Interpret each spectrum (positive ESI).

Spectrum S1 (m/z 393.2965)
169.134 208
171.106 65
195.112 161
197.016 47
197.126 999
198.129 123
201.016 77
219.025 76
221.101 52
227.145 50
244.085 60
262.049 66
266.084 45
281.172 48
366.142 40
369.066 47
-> Best ion formula, uncertain: C22H42NaO4+. This ion alone may not settle the call. Much of the strong signal is not assigned to this ion. Retention time: 0.6 min.

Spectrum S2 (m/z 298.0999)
102.089 56
119.045 70 C3H7N2O3+
124.079 41
136.063 999 C5H6N5+
137.062 94 C5H13O2S+
164.087 135
171.113 83 C8H15N2O2+
172.112 47
183.038 63
197.125 145
218.100 89
227.032 50
268.126 80
277.109 79
281.083 38
-> Tentatively 5'-methylthioadenosine, CSCC1OC(n2cnc3c(N)ncnc32)C(O)C1O (C11H15N5O3S, [M+H]+). This scan alone may not settle the call. Retention time: 0.7 min.
Possible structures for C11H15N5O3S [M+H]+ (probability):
- 0.65 5'-methylthioadenosine, CSCC1OC(n2cnc3c(N)ncnc32)C(O)C1O
- 0.35 not listed

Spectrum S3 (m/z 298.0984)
109.035 31
119.041 37
124.075 286
136.061 999 C5H6N5+
137.064 153
169.126 41
172.025 49
197.132 84
225.025 53
227.130 38
253.125 35
255.101 48
259.110 35
264.117 44
268.112 92
269.126 37
271.080 56
289.115 38
-> C11H16N5O3S+; most likely C11H15N5O3S as [M+H]+. No structure assigned. This scan alone may not settle the call. Retention time: 0.7 min.
Possible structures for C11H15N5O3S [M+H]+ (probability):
- 0.14 5'-methylthioadenosine, CSCC1OC(n2cnc3c(N)ncnc32)C(O)C1O
- 0.08 CSC1C(O)C(CO)OC1n1cnc2c(N)ncnc21
- 0.04 CC1(n2cnc3c(N)ncnc32)OC(CO)C(O)C1S
- 0.03 2-(6-aminopurin-9-yl)-5-(1-sulfanylethyl)oxolane-3,4-diol, CC(S)C1OC(n2cnc3c(N)ncnc32)C(O)C1O
- 0.03 2-(6-aminopurin-9-yl)-5-(2-sulfanylethyl)oxolane-3,4-diol, Nc1ncnc2c1ncn2C1OC(CCS)C(O)C1O
- 0.68 not listed

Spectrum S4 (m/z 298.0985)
97.027 46
103.070 33
119.035 89 C5H3N4+
124.076 187 C7H10NO+
136.062 999 C5H6N5+ protonated adenine
137.058 46
164.099 37
195.041 31
197.137 39
227.072 43
245.076 23
268.119 137
-> [M+H]+ of C11H15N5O3S, probably 5'-methylthioadenosine, CSCC1OC(n2cnc3c(N)ncnc32)C(O)C1O. Retention time: 0.8 min.
Possible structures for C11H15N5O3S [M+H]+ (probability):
- 0.84 5'-methylthioadenosine, CSCC1OC(n2cnc3c(N)ncnc32)C(O)C1O
- 0.16 not listed

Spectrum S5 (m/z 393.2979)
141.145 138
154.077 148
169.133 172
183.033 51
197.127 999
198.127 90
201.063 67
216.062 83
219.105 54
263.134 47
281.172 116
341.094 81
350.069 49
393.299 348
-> Ranked ion formulas (unconfirmed): C19H41N2O6+ (score 0.12, explains 76%). Retention time: 1.1 min.

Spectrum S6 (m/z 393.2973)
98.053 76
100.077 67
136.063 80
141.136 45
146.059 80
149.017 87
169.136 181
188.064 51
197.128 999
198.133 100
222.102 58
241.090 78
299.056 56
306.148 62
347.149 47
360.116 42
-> Best ion formula, uncertain: C22H42NaO4+. This ion alone may not settle the call. Retention time: 1.1 min.

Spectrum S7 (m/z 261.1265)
91.050 76 C2H7N2O2+
98.059 115 C5H8NO+
99.061 25
103.045 24
107.048 999 C7H7O+
108.052 90
113.070 158 C5H9N2O+
114.057 30
119.049 163 C8H7O+
120.082 46 C8H10N+
122.060 24
136.076 432 C8H10NO+
137.076 66
147.045 48 C9H7O2+
153.070 36
154.074 235
155.081 94 C7H11N2O2+
165.088 24
170.072 26
188.105 41 C12H14NO+
233.127 44 C13H17N2O2+
261.127 183
-> [M+H]+ of C14H16N2O3; probably cyclo(tyrosyl-prolyl), O=C1NC(Cc2ccc(O)cc2)C(=O)N2CCCC12 or a near isomer. Retention time: 1.4 min.
Possible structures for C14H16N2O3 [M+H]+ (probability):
- 0.90 cyclo(tyrosyl-prolyl), O=C1NC(Cc2ccc(O)cc2)C(=O)N2CCCC12
- 0.10 not listed

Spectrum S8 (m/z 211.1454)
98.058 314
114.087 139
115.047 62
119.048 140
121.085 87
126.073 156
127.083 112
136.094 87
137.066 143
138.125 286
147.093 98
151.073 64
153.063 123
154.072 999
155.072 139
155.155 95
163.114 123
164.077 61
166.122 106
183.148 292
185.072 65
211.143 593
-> Best ion formula, uncertain: C11H19N2O2+. Much of the strong signal is not assigned to this ion. Retention time: 1.5 min.

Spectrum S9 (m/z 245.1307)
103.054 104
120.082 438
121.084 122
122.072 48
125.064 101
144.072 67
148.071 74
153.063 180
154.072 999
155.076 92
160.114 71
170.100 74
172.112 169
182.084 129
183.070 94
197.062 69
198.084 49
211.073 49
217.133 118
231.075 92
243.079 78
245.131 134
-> Ion formula C14H17N2O2+; adduct and structure open. This scan alone may not settle the call. Much of the strong signal is not assigned to this ion. Retention time: 1.9 min.

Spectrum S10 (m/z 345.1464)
120.080 93 C8H10N+
128.114 86
134.054 71
136.066 116
162.079 60
169.077 450 C11H9N2+
170.082 120
183.146 95
187.094 82
189.116 62
211.149 675 C16H19+
213.000 67
215.092 87 C10H15O5+
225.107 93
228.158 67
267.113 71 C16H15N2O2+
303.136 67 C16H19N2O4+
313.120 924 C17H17N2O4+
314.125 227
327.136 167 C18H19N2O4+
343.177 87
345.146 999 C18H21N2O5+ precursor
-> C18H21N2O5+; most likely C18H20N2O5 as [M+H]+. No structure assigned. This scan alone may not settle the call. Retention time: 1.9 min.

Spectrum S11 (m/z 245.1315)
91.054 32
98.058 230 C5H8NO+
103.054 152 C8H7+
106.063 27
112.023 57
120.081 918 C8H10N+
121.083 96
125.068 58
126.077 39
127.087 29
131.049 46 C9H7O+
137.070 50 C7H9N2O+
148.072 43
153.065 179 C7H9N2O2+
154.074 999
155.079 92
170.102 31
172.108 181
217.137 143
228.110 28
229.096 49 C13H13N2O2+
245.133 177
-> [M+H]+ of C14H16N2O2; probably cyclo(L-Phe-D-Pro), O=C1NC(Cc2ccccc2)C(=O)N2CCCC12 or a near isomer. Retention time: 2.0 min.
Possible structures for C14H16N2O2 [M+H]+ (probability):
- 0.83 cyclo(L-Phe-D-Pro), O=C1NC(Cc2ccccc2)C(=O)N2CCCC12
- 0.17 not listed

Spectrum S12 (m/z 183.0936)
91.053 10
108.067 12
112.026 9
115.054 313 C9H7+
116.056 29
129.076 10
136.022 14
140.043 30
141.061 10
142.064 77 C10H8N+
143.072 12
155.074 14
156.076 15
158.062 10
159.017 12
164.015 17
166.075 10
167.066 12
168.070 83
169.071 12
181.076 19
183.092 999 C12H11N2+ precursor
-> [M+H]+ of C12H10N2, probably Harman, Cc1nccc2c1[nH]c1ccccc12. Retention time: 2.0 min.
Possible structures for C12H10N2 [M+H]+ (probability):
- 0.90 Harman, Cc1nccc2c1[nH]c1ccccc12
- 0.10 not listed

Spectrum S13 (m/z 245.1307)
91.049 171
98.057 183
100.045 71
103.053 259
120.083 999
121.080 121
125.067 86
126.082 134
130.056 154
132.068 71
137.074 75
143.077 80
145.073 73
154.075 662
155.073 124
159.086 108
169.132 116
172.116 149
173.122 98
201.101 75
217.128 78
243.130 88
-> C14H17N2O2+; most likely C14H16N2O2 as [M+H]+. No structure assigned. Much of the strong signal is not assigned to this ion. Retention time: 2.3 min.

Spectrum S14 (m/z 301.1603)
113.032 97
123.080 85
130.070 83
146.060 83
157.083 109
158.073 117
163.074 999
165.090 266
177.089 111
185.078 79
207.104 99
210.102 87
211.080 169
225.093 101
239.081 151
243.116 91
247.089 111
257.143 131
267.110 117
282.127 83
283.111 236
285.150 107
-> Best ion formula, uncertain: C11H21N6O4+. This scan alone may not settle the call. Retention time: 2.3 min.
Possible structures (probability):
- 0.10 COCNc1nc(N(CO)COC)nc(N(CO)COC)n1 as [M+H-H2O]+
- 0.04 COCNc1nc(NC(C)=O)nc(N(COC)COC)n1 as [M+H]+
- 0.03 COCN(CO)c1nc(NCO)nc(N(COC)COC)n1 as [M+H-H2O]+
- 0.83 not listed

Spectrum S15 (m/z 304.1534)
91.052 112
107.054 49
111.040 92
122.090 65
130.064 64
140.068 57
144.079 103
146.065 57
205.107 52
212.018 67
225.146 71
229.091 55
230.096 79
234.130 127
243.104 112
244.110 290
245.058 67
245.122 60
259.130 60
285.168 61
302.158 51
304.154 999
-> Best ion formula, uncertain: C15H23NNaO4+. This ion alone may not settle the call. Retention time: 2.6 min.

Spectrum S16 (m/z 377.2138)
126.066 37
160.073 36
163.075 999 C10H11O2+
164.076 73
165.077 57
177.087 547
178.090 144
179.101 49
193.117 43
207.104 120
209.119 124
223.095 37
239.126 217
249.089 36
253.132 84 C11H17N4O3+
256.089 35
260.117 41 C12H14N5O2+
263.135 41 C9H19N4O5+
283.162 36
284.160 35
285.171 65
331.125 44
-> [M+H]+ of C14H28N6O6, probably COCN(CO)c1nc(N(COC)COC)nc(N(COC)COC)n1. Class: Organonitrogen compounds. Retention time: 2.9 min.
Possible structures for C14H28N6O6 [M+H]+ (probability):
- 0.82 COCN(CO)c1nc(N(COC)COC)nc(N(COC)COC)n1
- 0.03 COCN(COC)c1nc(N(COC)COC)nc(N(COC)OC)n1
- 0.15 not listed

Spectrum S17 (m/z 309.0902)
180.081 23
205.076 43 C14H9N2+
206.084 169
207.090 59
208.086 17
217.076 27
221.074 16
232.064 16
234.081 32
235.087 59 C15H11N2O+
236.079 15
263.084 999 C16H11N2O2+
264.087 154
265.087 13
281.092 92 C16H13N2O3+
282.097 17
291.078 23
309.087 56 C17H13N2O4+ precursor
-> [M+H]+ of C17H12N2O4, probably Flazin, O=C(O)c1cc2c([nH]c3ccccc32)c(-c2ccc(CO)o2)n1. Class: Harmala alkaloids. Retention time: 3.1 min.
Possible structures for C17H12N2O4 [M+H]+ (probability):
- 0.81 Flazin, O=C(O)c1cc2c([nH]c3ccccc32)c(-c2ccc(CO)o2)n1
- 0.19 not listed

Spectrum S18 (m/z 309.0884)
130.064 24
180.086 33
192.071 19
205.074 59
206.083 200
207.095 82
208.094 29
217.083 23
219.173 64
221.072 27
222.081 25
232.048 20
234.080 32
235.091 72
236.079 19
262.090 19
263.082 999 C16H11N2O2+
264.089 185
265.102 45
281.093 102 C16H13N2O3+
290.216 25
291.079 36
-> [M+H]+ of C17H12N2O4, probably Flazin, O=C(O)c1cc2c([nH]c3ccccc32)c(-c2ccc(CO)o2)n1. Retention time: 3.1 min.
Possible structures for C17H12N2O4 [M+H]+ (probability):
- 0.79 Flazin, O=C(O)c1cc2c([nH]c3ccccc32)c(-c2ccc(CO)o2)n1
- 0.21 not listed

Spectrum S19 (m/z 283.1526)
145.068 75
148.058 83
167.064 272
169.084 96
177.088 999 C7H9N6+
178.091 90
183.053 104 C6H7N4O3+
185.067 466 C6H9N4O3+
193.076 111
195.091 170
206.086 145
211.085 245
219.091 282
222.078 386
223.090 135
224.098 117
235.093 80 C9H11N6O2+
236.102 91
237.109 184 C9H13N6O2+
247.089 145
265.098 603
266.100 165
-> Best ion formula, uncertain: C11H19N6O3+. May be an in-source fragment. Retention time: 3.2 min.

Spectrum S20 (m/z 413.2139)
177.080 12
234.083 13
252.147 13
255.131 15
261.118 16
264.102 14
281.089 18
282.137 14
317.143 23
319.124 15
323.148 13
337.162 25
339.204 13 C14H28N4NaO4+
340.163 16
351.171 37 C13H24N6NaO4+
369.192 35
381.185 102 C14H26N6NaO5+
382.189 43
383.194 32
410.299 18
411.270 16
413.213 999 C15H30N6NaO6+ precursor
-> [M+Na]+ of C15H30N6O6, probably Hexa(methoxymethyl)melamine, COCN(COC)c1nc(N(COC)COC)nc(N(COC)COC)n1. Retention time: 3.2 min.
Possible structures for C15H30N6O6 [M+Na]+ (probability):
- 0.82 Hexa(methoxymethyl)melamine, COCN(COC)c1nc(N(COC)COC)nc(N(COC)COC)n1
- 0.18 not listed

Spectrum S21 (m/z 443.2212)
130.061 48
136.060 63
177.090 258
178.099 49
206.071 56
207.097 187
273.108 42
283.152 48
287.117 47 C14H15N4O3+
294.128 64
325.216 40
337.164 96 C14H21N6O4+
349.151 49
351.176 86
381.188 485
382.188 117
383.200 214 C14H28N6NaO5+
384.192 45 C16H26N5O6+
413.211 321 C15H30N6NaO6+
414.222 61
441.208 87
443.222 999 C16H32N6NaO7+ precursor
-> C16H32N6NaO7+; most likely C16H32N6O7 as [M+Na]+. No structure assigned. This scan alone may not settle the call. Retention time: 3.4 min.
Possible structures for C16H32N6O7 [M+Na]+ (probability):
- 0.19 COCOCN(COC)c1nc(N(COC)COC)nc(N(COC)COC)n1
- 0.09 COCN(COC)c1nc(N(COC)COC)nc(N(COC)COCCO)n1 (in silico)
- 0.72 not listed

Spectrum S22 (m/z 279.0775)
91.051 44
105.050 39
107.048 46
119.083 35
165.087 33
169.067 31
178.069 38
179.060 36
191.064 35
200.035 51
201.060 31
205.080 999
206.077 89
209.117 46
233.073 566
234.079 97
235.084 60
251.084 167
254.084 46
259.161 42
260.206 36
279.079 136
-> Ion formula C16H11N2O3+; adduct and structure open. This scan alone may not settle the call. Much of the strong signal is not assigned to this ion. Retention time: 3.7 min.

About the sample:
Instrument: micrOTOF-Q II
Study design: Marine actinomycete strains were grown alone and in co-culture, with lomovitacin-C and lymphostin standards and media controls, to study antibiotic production by microbial interactions. Runs were acquired on a micrOTOF-Q II.
Run type: medium control
Data set: Marine Actinos including LomC and Lym standards
Tags: marine actinomycetes, antibiotics, microbial coculture
